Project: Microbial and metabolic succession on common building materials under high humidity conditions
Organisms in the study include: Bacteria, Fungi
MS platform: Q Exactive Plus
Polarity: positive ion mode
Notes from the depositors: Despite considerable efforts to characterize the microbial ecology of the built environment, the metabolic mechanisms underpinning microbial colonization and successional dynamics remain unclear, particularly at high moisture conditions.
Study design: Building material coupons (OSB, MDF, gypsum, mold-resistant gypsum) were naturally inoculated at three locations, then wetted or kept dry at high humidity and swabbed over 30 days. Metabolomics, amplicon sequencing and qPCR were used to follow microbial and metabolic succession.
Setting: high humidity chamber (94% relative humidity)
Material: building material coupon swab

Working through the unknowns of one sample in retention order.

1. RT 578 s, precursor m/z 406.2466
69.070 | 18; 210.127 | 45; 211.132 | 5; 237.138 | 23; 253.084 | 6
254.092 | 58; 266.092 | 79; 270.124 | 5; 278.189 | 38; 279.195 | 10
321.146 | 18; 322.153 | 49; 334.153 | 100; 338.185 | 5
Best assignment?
Ion formula probably C25H32N3O2+.
Fragment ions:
  69.070: C5H9+
  210.127: C15H16N+
  237.138: C16H17N2+
  254.092: C14H12N3O2+
  266.092: C15H12N3O2+
  270.124: C15H16N3O2+
  278.189: C20H24N+
  321.146: C19H19N3O2+•
  322.153: C19H20N3O2+ (loss of C6H12)
  334.153: C20H20N3O2+ (loss of C5H12)
  338.185: C20H24N3O2+ (loss of C5H8)

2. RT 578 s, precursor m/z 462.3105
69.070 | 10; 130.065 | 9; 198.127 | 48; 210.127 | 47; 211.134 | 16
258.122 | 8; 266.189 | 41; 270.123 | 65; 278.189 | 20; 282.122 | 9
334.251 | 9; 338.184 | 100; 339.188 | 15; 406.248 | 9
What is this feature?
Likely echinulin, C=CC(C)(C)c1[nH]c2c(CC=C(C)C)cc(CC=C(C)C)cc2c1CC1N=C(O)C(C)N=C1O (C29H39N3O2, [M+H]+). Class: Carboxylic acids and derivatives.
Chance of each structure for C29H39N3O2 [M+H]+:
  echinulin, C=CC(C)(C)c1[nH]c2c(CC=C(C)C)cc(CC=C(C)C)cc2c1CC1N=C(O)C(C)N=C1O, p=0.85
  C=CC(C)(C)c1[nH]c2cc(CC=C(C)C)c(CC=C(C)C)cc2c1CC1NC(=O)C(C)NC1=O, p=0.04
  other, p=0.11
Fragment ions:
  69.070: C5H9+
  130.065: C9H8N+ indolylmethyl (quinolinium)
  198.127: C14H16N+
  210.127: C15H16N+
  258.122: C14H16N3O2+
  266.189: C19H24N+
  270.123: C15H16N3O2+
  278.189: C20H24N+
  282.122: C16H16N3O2+
  334.251: C24H32N+
  338.184: C20H24N3O2+
  406.248: C25H32N3O2+ (loss of C4H8)

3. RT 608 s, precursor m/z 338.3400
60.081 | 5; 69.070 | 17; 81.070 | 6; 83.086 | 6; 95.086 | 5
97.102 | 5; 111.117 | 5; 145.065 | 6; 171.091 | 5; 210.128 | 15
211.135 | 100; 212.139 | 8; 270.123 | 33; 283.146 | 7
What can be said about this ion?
Ion formula probably C22H44NO+. This spectrum alone may not be enough to confirm it. Some main peaks are unassigned, so the spectrum may be mixed.

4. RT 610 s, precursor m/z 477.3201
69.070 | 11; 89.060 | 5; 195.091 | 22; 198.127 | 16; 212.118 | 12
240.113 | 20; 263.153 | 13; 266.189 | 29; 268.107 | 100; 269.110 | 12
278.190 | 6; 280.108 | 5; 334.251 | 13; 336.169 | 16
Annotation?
Ion formula probably C29H41N4O2+.
Fragment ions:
  69.070: C5H9+
  195.091: C13H11N2+
  198.127: C14H16N+
  212.118: C13H14N3+
  240.113: C14H14N3O+
  263.153: C18H19N2+
  266.189: C19H24N+
  268.107: C15H14N3O2+
  278.190: C20H24N+
  280.108: C16H14N3O2+
  334.251: C24H32N+
  336.169: C20H22N3O2+

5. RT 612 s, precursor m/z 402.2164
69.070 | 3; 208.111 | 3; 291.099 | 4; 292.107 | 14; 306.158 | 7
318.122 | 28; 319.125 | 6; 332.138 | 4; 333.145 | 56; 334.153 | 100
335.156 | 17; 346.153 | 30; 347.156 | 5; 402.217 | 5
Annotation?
C25H28N3O2+; most likely C25H27N3O2 as [M+H]+. No structure assigned.

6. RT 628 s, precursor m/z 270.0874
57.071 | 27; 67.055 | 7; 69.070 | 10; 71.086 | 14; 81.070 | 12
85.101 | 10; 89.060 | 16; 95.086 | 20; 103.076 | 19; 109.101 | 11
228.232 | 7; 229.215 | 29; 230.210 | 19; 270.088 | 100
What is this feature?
Ion formula probably C14H12N3O3+. This spectrum alone may not be enough to confirm it.

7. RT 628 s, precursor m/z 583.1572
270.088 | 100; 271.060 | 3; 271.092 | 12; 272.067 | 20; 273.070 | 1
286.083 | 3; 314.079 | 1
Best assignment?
Candidate ion formulas, none certain: C25H31N2O12S+ (score 0.09, explains 100%).

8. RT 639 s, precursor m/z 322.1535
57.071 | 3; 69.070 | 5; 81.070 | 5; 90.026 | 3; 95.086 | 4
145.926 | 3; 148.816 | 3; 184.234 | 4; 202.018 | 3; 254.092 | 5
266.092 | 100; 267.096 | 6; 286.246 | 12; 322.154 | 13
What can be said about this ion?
C19H20N3O2+; most likely C19H19N3O2 as [M+H]+. No structure assigned.
Chance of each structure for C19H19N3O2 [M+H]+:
  C=CC(C)(C)c1[nH]c2ccccc2c1C=c1nc(O)c(=C)[nH]c1=O, p=0.41
  CC(C)=CCc1cccc2c3c([nH]c12)-c1nc(O)cc(=O)n1CC3 (in silico), p=0.04
  other, p=0.55
Fragment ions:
  69.070: C5H9+
  81.070: C6H9+
  254.092: C14H12N3O2+ (loss of C5H8)
  266.092: C15H12N3O2+ (loss of C4H8)
  322.154: C19H20N3O2+ (precursor)
